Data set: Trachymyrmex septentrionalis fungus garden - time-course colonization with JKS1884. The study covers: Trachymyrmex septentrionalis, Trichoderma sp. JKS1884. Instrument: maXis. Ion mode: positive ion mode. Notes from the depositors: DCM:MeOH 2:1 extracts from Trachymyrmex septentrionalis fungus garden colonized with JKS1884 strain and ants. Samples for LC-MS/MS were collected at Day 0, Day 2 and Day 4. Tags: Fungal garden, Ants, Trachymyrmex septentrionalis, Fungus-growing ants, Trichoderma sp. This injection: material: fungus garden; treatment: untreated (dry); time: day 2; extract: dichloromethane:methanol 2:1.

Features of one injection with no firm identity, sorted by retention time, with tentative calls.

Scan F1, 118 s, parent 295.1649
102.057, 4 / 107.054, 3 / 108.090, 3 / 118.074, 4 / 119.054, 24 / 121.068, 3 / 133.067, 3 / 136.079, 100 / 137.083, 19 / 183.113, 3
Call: The ion is C15H23N2O4+. This scan alone may not settle the call. Much of the strong signal is not assigned to this ion.

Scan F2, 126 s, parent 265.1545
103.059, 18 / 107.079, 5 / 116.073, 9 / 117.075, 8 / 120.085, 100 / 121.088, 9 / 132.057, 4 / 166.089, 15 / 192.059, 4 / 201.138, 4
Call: Likely formula C14H20N2O3 ([M+H]+, ion C14H21N2O3+). Much of the strong signal is not assigned to this ion.

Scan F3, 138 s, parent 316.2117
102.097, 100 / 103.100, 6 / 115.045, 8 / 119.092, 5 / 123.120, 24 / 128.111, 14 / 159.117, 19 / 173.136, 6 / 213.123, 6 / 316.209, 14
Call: Tentative composition C16H30NO5+. This scan alone may not settle the call. Much of the strong signal is not assigned to this ion.

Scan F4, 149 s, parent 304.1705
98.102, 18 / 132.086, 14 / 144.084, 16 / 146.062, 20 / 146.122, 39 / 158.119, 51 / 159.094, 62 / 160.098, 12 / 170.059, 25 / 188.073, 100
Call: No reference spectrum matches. No formula scored well. Low-mass fragments fit 158.119 C8H16NO2+.

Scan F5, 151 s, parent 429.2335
116.074, 18 / 142.089, 8 / 173.092, 11 <C7H13N2O3+> / 178.087, 10 <C10H12NO2+> / 185.170, 9 / 187.109, 100 <C8H15N2O3+> / 188.111, 10 / 213.127, 13 <C13H15N3+•> / 215.102, 20 <C9H15N2O4+> / 216.092, 8
Call: Tentative composition C19H33N4O7+.

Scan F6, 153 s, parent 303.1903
98.102, 19 / 102.061, 7 / 105.077, 10 / 107.055, 9 / 129.073, 7 / 135.086, 14 / 144.105, 17 / 145.106, 10 / 158.119, 100 <C8H16NO2+> / 159.120, 11
Call: Tentative composition C14H27N2O5+.

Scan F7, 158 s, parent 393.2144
116.077, 29 / 120.082, 28 <C8H10N+> / 136.079, 100 / 137.085, 15 / 149.028, 22 / 156.078, 15 <C6H10N3O2+> / 183.113, 26 <C9H15N2O2+> / 214.089, 16 / 279.135, 18 <C14H19N2O4+> / 393.210, 39
Call: Tentative composition C19H29N4O5+. The call may need more than this one scan.

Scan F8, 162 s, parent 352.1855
114.094, 18 / 120.085, 24 / 136.081, 18 / 152.052, 14 / 159.115, 100 <C7H15N2O2+> / 166.089, 22 / 174.057, 13 <C10H8NO2+> / 207.109, 12 / 208.062, 67 <C10H10NO4+> / 253.156, 15 <C13H21N2O3+ (C4H5NO2 lost)>
Call: Likely formula C17H25N3O5 ([M+H]+, ion C17H26N3O5+). This scan alone may not settle the call.
Structure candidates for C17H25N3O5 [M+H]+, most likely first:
  Ser-Val-Phe, CC(C)C(NC(=O)C(N)CO)C(=O)NC(Cc1ccccc1)C(=O)O (0.09)
  Val-Ser-Phe, CC(C)C(N)C(=O)NC(CO)C(=O)NC(Cc1ccccc1)C(=O)O (0.07)
  CC(C)C(NC(=O)C(O)CN)C(=O)NC(Cc1ccccc1)C(=O)O (0.03)
  other (0.81)

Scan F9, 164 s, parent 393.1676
121.000, 16 / 130.054, 100 <C8H6N2+•> / 136.079, 9 <C5H14NOS+> / 154.052, 23 <C10H6N2+•> / 164.036, 16 <C8H6NO3+> / 166.053, 16 <C11H6N2+•> / 171.080, 13 / 199.072, 9 <C8H11N2O4+> / 200.058, 13 <C8H10NO5+> / 217.081, 38
Call: Likely formula C16H28N2O7S ([M+H]+, ion C16H29N2O7S+).

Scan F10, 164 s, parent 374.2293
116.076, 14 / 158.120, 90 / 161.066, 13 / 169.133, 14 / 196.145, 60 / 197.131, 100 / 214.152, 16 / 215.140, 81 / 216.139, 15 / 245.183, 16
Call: Tentative composition C17H32N3O6+. This scan alone may not settle the call.

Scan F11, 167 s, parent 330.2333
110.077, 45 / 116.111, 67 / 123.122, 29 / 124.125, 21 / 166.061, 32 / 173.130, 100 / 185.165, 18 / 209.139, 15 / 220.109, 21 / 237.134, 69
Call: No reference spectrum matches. No formula scored well.

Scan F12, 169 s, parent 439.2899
116.075, 13 / 164.036, 3 / 186.124, 3 / 199.181, 10 <C11H23N2O+> / 213.125, 100 <C10H17N2O3+> / 214.128, 11 / 227.176, 3 / 266.082, 2 / 437.231, 3
Call: [M+H]+ of C22H38N4O5; a weak lead is CCC(C)C(N)C(=O)NC(CC(C)C)C(=O)N1CCCC1C(=O)N1CCCC1C(=O)O or something close to it.
Structure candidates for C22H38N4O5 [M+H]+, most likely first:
  CCC(C)C(N)C(=O)NC(CC(C)C)C(=O)N1CCCC1C(=O)N1CCCC1C(=O)O (0.15)
  CCC(C)C(NC(=O)C(N)CC(C)C)C(=O)N1CCCC1C(=O)N1CCCC1C(=O)O (in silico) (0.06)
  CC(C)CC(N)C(=O)NC(CC(C)C)C(=O)N1CCCC1C(=O)N1CCCC1C(=O)O (in silico) (0.05)
  CCC(C)C(N)C(=O)NC(C(=O)N1CCCC1C(=O)N1CCCC1C(=O)O)C(C)CC (in silico) (0.04)
  other (0.70)

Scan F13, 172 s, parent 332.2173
105.072, 11 / 110.077, 16 / 128.111, 13 / 157.078, 28 / 158.061, 12 <C10H8NO+> / 166.056, 12 / 167.089, 13 / 173.130, 100 <C8H17N2O2+> / 219.128, 11 / 241.193, 12 <C13H25N2O2+ (C2H5NO3 lost)>
Call: Likely formula C15H29N3O5 ([M+H]+, ion C15H30N3O5+). This scan alone may not settle the call.
Structure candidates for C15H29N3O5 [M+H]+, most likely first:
  Ser-Leu-Leu, CC(C)CC(NC(=O)C(CC(C)C)NC(=O)C(N)CO)C(=O)O (0.15)
  Thr-Val-Leu, CC(C)CC(NC(=O)C(NC(=O)C(N)C(C)O)C(C)C)C(=O)O (0.13)
  Ser-Ile-Ile, CCC(C)C(NC(=O)C(NC(=O)C(N)CO)C(C)CC)C(=O)O (0.09)
  Ser-Leu-Ile, CCC(C)C(NC(=O)C(CC(C)C)NC(=O)C(N)CO)C(=O)O (0.04)
  Ser-Ile-Leu, CCC(C)C(NC(=O)C(N)CO)C(=O)NC(CC(C)C)C(=O)O (0.04)
  other (0.55)

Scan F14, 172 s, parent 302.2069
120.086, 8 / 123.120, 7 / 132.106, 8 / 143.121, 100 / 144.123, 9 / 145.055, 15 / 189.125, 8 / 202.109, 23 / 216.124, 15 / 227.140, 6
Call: Likely formula C14H27N3O4 ([M+H]+, ion C14H28N3O4+). Much of the strong signal is not assigned to this ion.

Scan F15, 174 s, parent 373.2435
113.075, 10 / 129.069, 20 / 132.106, 11 / 196.145, 100 <C10H18N3O+> / 197.130, 85 <C10H17N2O2+> / 198.129, 10 <C14H16N+> / 214.156, 37 <C10H20N3O2+> / 215.142, 12 / 224.143, 13 <C16H18N+> / 355.234, 13 <C17H31N4O4+ (H2O lost)>
Call: [M+H]+ of C17H32N4O5; a weak lead is Gln-Ile-Leu, CCC(C)C(NC(=O)C(N)CCC(N)=O)C(=O)NC(CC(C)C)C(=O)O or something close to it.

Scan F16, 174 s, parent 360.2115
141.106, 19 / 156.104, 25 / 166.089, 7 / 183.115, 18 <C9H15N2O2+> / 184.098, 7 <C9H14NO3+> / 200.090, 7 / 200.142, 7 / 201.125, 100 <C9H17N2O3+> / 202.129, 10 / 263.140, 7 <C14H19N2O3+ (C2H11NO3 lost)>
Call: Likely formula C16H29N3O6 ([M+H]+, ion C16H30N3O6+).

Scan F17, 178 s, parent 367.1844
120.087, 8 / 144.106, 13 / 148.078, 43 / 166.064, 11 <C9H10O3+•> / 173.137, 9 / 208.098, 100 <C11H14NO3+> / 209.097, 9 <C15H13O+> / 213.126, 12 / 266.079, 16 <C13H14O6+•> / 309.158, 11 <C16H23NO5+•>
Call: Likely formula C18H26N2O6 ([M+H]+, ion C18H27N2O6+). This scan alone may not settle the call.

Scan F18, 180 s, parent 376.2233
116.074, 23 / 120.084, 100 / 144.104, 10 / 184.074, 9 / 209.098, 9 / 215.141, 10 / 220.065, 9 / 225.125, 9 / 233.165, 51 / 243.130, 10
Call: Tentative composition C20H30N3O4+. This scan alone may not settle the call. Much of the strong signal is not assigned to this ion.

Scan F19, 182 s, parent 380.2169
120.085, 39 / 129.073, 13 / 142.123, 18 <C8H16NO+> / 143.120, 26 / 157.101, 17 <C12H13+> / 166.091, 23 / 187.146, 100 <C9H19N2O2+> / 188.146, 21 / 220.062, 26 <C11H10NO4+> / 268.084, 16
Call: Likely formula C19H29N3O5 ([M+H]+, ion C19H30N3O5+). This scan alone may not settle the call.
Structure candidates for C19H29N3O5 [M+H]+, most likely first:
  Thr-Leu-Phe, CC(C)CC(NC(=O)C(N)C(C)O)C(=O)NC(Cc1ccccc1)C(=O)O (0.15)
  Thr-Ile-Phe, CCC(C)C(NC(=O)C(N)C(C)O)C(=O)NC(Cc1ccccc1)C(=O)O (0.10)
  other (0.75)

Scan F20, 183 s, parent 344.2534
131.090, 11 / 132.102, 19 <C6H14NO2+> / 163.078, 14 / 185.166, 100 <C10H21N2O+> / 186.171, 22 / 205.128, 13 / 213.162, 10 / 229.157, 28 <C11H21N2O3+> / 230.157, 10 / 231.174, 31 <C14H21N3+•>
Call: Tentative composition C17H34N3O4+.
Structure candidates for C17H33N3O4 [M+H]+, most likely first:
  Ile-Val-Leu, CCC(C)C(N)C(=O)NC(C(=O)NC(CC(C)C)C(=O)O)C(C)C (0.05)
  Leu-Val-Ile, CCC(C)C(NC(=O)C(NC(=O)C(N)CC(C)C)C(C)C)C(=O)O (0.05)
  Val-Ile-Ile, CCC(C)C(NC(=O)C(NC(=O)C(N)C(C)C)C(C)CC)C(=O)O (0.04)
  other (0.86)

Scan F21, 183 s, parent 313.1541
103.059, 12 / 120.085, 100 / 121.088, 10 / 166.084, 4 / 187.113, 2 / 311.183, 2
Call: The ion is C18H21N2O3+. This scan alone may not settle the call. Much of the strong signal is not assigned to this ion.

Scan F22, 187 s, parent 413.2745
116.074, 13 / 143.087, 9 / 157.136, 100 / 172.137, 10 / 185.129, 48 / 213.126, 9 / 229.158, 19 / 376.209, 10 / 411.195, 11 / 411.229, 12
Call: The ion is C20H37N4O5+. This scan alone may not settle the call. Much of the strong signal is not assigned to this ion.

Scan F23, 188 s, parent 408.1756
120.082, 5 <C8H10N+> / 152.109, 26 / 166.053, 100 <C11H6N2+•> / 167.055, 9 / 197.133, 6 <C15H17+> / 204.068, 26 <C14H8N2+•> / 215.141, 5 <C10H19N2O3+> / 222.040, 6 <C10H8NO5+> / 277.087, 5 <C18H13O3+> / 345.141, 5
Call: Tentative composition C19H26N3O7+.

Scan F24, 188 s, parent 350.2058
120.084, 24 / 123.121, 28 / 145.051, 17 <C6H9O4+> / 159.071, 13 / 188.073, 23 <C11H10NO2+> / 191.120, 31 <C11H15N2O+> / 202.109, 100 <C9H16NO4+> / 216.125, 31 <C10H18NO4+> / 243.154, 12 / 245.153, 19 <C11H21N2O4+>
Call: Tentative composition C18H28N3O4+. This scan alone may not settle the call.
Structure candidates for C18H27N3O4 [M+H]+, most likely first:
  Ala-Phe-Leu, CC(C)CC(NC(=O)C(Cc1ccccc1)NC(=O)C(C)N)C(=O)O (0.09)
  Ala-Phe-Ile, CCC(C)C(NC(=O)C(Cc1ccccc1)NC(=O)C(C)N)C(=O)O (0.05)
  other (0.86)

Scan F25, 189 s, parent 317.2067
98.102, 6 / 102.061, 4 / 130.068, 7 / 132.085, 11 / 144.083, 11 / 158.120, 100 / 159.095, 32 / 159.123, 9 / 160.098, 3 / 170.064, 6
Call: The ion is C15H29N2O5+. This scan alone may not settle the call. Much of the strong signal is not assigned to this ion.

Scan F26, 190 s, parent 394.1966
120.084, 69 / 156.107, 20 / 166.086, 19 <C9H12NO2+> / 175.087, 36 <C10H11N2O+> / 178.052, 59 <C9H8NO3+> / 190.087, 23 <C11H12NO2+> / 192.064, 20 / 201.125, 44 <C9H17N2O3+> / 234.114, 100 <C13H16NO3+> / 235.109, 71 <C12H15N2O3+>
Call: Tentative composition C19H28N3O6+.
Structure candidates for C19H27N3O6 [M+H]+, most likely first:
  Asp-Leu-Phe, CC(C)CC(NC(=O)C(N)CC(=O)O)C(=O)NC(Cc1ccccc1)C(=O)O (0.07)
  Asp-Phe-Leu, CC(C)CC(NC(=O)C(Cc1ccccc1)NC(=O)C(N)CC(=O)O)C(=O)O (0.06)
  Leu-Asp-Phe, CC(C)CC(N)C(=O)NC(CC(=O)O)C(=O)NC(Cc1ccccc1)C(=O)O (0.04)
  other (0.83)

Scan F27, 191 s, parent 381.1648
137.026, 4 / 166.050, 2 / 178.053, 9 / 179.060, 2 / 180.069, 3 / 204.067, 18 <C11H10NO3+> / 205.072, 2 / 222.077, 100 <C11H12NO4+> / 223.080, 12 / 232.061, 8 <C12H10NO4+>
Call: Likely formula C18H24N2O7 ([M+H]+, ion C18H25N2O7+).

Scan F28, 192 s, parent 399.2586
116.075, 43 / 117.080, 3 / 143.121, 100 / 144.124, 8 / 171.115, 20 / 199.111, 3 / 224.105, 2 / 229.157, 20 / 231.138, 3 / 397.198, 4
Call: Likely formula C19H34N4O5 ([M+H]+, ion C19H35N4O5+). Much of the strong signal is not assigned to this ion.

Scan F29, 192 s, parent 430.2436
115.043, 10 <C8H5N+•> / 123.121, 14 / 159.066, 33 <C7H11O4+> / 173.131, 48 / 201.126, 21 / 216.123, 100 <C10H18NO4+> / 217.127, 22 / 268.097, 37 <C13H16O6+•> / 269.102, 13 / 430.249, 8 <precursor>
Call: Tentatively COC(=O)CCC(=O)OCCN1C(C)(C)CC(OC(=O)CCC(=O)OC)CC1(C)C (C21H35NO8, [M+H]+).
Structure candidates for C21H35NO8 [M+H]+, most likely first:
  COC(=O)CCC(=O)OCCN1C(C)(C)CC(OC(=O)CCC(=O)OC)CC1(C)C (0.63)
  other (0.37)

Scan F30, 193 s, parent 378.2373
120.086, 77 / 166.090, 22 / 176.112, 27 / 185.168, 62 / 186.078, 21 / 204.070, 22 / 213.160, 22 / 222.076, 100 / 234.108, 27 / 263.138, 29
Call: Tentative composition C20H32N3O4+.
